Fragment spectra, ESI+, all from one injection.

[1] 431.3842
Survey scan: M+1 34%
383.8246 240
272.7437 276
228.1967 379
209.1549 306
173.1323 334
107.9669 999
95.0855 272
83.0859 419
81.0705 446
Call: Low-mass fragments fit 173.1323 C13H17+, 95.0855 C7H11+, 83.0859 C6H11+, 81.0705 C6H9+. Observed at 1174 s. CE 30.

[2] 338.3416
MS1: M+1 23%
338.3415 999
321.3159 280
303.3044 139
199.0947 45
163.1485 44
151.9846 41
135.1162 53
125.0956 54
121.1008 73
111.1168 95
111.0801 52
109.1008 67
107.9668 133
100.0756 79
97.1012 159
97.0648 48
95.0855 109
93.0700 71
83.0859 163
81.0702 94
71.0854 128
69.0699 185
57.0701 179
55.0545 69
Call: Tentatively the lipid FA 22:1 amide (C22H43NO, [M+H]+). Confidence 0.56. Observed at 1175 s. CE 30.
Fragment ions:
55.0545 C4H7+
57.0701 C4H9+
69.0699 C5H9+
71.0854 C5H11+
81.0702 C6H9+
83.0859 C6H11+
93.0700 C7H9+
95.0855 C7H11+
97.0648 C6H9O+
97.1012 C7H13+
100.0756 C5H10NO+
109.1008 C8H13+
111.0801 C7H11O+
111.1168 C8H15+
121.1008 C9H13+
125.0956 C8H13O+
135.1162 C10H15+
163.1485 C12H19+
303.3044 C22H39+ (loss of H2O + NH3)
321.3159 C22H41O+ (loss of NH3)
338.3415 C22H44NO+ precursor

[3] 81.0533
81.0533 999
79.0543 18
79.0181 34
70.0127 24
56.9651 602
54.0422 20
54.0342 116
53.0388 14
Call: Unassigned. The spectrum may be mixed. Observed at 1175 s. CE 30.

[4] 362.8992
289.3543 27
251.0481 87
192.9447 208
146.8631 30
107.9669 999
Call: Likely salt cluster ion: N4O12Na5+. Confidence 0.96. Observed at 1176 s. CE 30.

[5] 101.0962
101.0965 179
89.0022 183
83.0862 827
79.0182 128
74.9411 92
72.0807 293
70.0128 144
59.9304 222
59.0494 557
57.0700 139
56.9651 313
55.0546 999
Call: Likely formula C6H12O ([M+H]+, ion C6H13O+). Confidence 0.90. The spectrum may be mixed. Observed at 1176 s. CE 30.
Fragment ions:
55.0546 C4H7+ (loss of C2H6O)
57.0700 C4H9+ (loss of C2H4O)
59.0494 C3H7O+ (loss of C3H6)
83.0862 C6H11+ (loss of H2O)
101.0965 C6H13O+ precursor
Candidates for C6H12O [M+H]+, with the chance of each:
Methyl isobutyl ketone, CC(=O)CC(C)C 34%
3-Hexen-1-ol, CCC=CCCO 3%
Ethyl isopropyl ketone, CCC(=O)C(C)C 3%
something else 60%

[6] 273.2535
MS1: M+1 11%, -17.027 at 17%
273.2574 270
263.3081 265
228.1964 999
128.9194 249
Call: Tentative composition C15H33N2O2+. Confidence 0.51. Observed at 1176 s. CE 30.
Fragment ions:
228.1964 C13H26NO2+ (loss of C2H7N)

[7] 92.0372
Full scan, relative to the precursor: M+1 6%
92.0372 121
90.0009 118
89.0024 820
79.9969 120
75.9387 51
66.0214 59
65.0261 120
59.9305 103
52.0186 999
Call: Precursor loses HCN to 65.0261. Low-mass fragments fit 52.0186 C3H2N+. Observed at 1177 s. CE 30.

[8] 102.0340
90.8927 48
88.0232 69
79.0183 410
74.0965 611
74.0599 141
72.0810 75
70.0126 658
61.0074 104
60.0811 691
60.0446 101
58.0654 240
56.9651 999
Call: Unassigned. The spectrum may be mixed. Observed at 1177 s. CE 30.

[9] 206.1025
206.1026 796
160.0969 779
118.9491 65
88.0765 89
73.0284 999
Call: Likely formula C8H15NO5 ([M+H]+, ion C8H16NO5+). Likely class: Carboxylic acids and derivatives. Confidence 0.89. Observed at 1177 s. CE 30.
Fragment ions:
73.0284 C3H5O2+
88.0765 C4H10NO+
160.0969 C7H14NO3+ (loss of CH2O2)
206.1026 C8H16NO5+ precursor
Candidates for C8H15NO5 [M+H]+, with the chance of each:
O=COCCN(CCO)CCOC=O (in silico) 12%
something else 88%

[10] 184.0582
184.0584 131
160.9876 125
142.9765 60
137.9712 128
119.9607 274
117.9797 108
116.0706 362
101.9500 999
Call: Likely inorganic or metal-containing ion. Confidence 0.80. The spectrum may be mixed. Observed at 1178 s. CE 30.

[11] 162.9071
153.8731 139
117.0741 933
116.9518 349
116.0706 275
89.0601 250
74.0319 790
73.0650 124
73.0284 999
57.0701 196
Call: No annotation. The spectrum may be mixed. Observed at 1178 s. CE 30.

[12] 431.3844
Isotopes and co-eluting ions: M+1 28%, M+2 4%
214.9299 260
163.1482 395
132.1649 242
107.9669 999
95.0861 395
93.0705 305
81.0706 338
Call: Low-mass fragments fit 163.1482 C12H19+, 95.0861 C7H11+. Observed at 1179 s. CE 30.

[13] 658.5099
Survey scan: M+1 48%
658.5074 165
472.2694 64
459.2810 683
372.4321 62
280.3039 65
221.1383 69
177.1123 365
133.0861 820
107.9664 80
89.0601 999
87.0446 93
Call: Likely formula C33H68O11 ([M+NH4]+, ion C33H72NO11+). Likely class: Organooxygen compounds. Confidence 0.77. Observed at 1179 s. CE 30.
Fragment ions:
87.0446 C4H7O2+
89.0601 C4H9O2+
133.0861 C6H13O3+
177.1123 C8H17O4+
221.1383 C10H21O5+
459.2810 C20H43O11+
658.5074 C33H72NO11+ precursor
Candidates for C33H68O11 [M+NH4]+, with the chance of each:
C13-Alcohol-10-ethoxylate, CCCCCCCCCCCCCOCCOCCOCCOCCOCCOCCOCCOCCOCCOCCO 23%
CCCCCCCCCCCC(C)OCCOCCOCCOCCOCCOCCOCCOCCOCCOCCO 20%
CC(C)CCCCCCCCCCOCCOCCOCCOCCOCCOCCOCCOCCOCCOCCO 5%
something else 52%

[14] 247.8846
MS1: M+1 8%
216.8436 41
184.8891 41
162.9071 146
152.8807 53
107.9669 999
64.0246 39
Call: Likely inorganic or metal-containing ion. This scan alone may not settle the call. Confidence 0.78. Observed at 1179 s. CE 30.

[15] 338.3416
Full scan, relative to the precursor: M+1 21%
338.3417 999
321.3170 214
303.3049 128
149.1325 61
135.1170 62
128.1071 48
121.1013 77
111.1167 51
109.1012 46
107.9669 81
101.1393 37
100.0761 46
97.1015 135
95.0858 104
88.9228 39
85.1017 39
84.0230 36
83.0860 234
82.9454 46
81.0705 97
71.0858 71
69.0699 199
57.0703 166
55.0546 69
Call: Tentatively the lipid FA 22:1 amide (C22H43NO, [M+H]+). Confidence 0.55. Observed at 1181 s. CE 30.
Fragment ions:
55.0546 C4H7+
57.0703 C4H9+
69.0699 C5H9+
71.0858 C5H11+
81.0705 C6H9+
83.0860 C6H11+
85.1017 C6H13+
95.0858 C7H11+
97.1015 C7H13+
100.0761 C5H10NO+
109.1012 C8H13+
111.1167 C8H15+
121.1013 C9H13+
128.1071 C7H14NO+
135.1170 C10H15+
149.1325 C11H17+
303.3049 C22H39+ (loss of H2O + NH3)
338.3417 C22H44NO+ precursor

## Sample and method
Instrument: Thermo Q Exactive Orbitrap
Sample: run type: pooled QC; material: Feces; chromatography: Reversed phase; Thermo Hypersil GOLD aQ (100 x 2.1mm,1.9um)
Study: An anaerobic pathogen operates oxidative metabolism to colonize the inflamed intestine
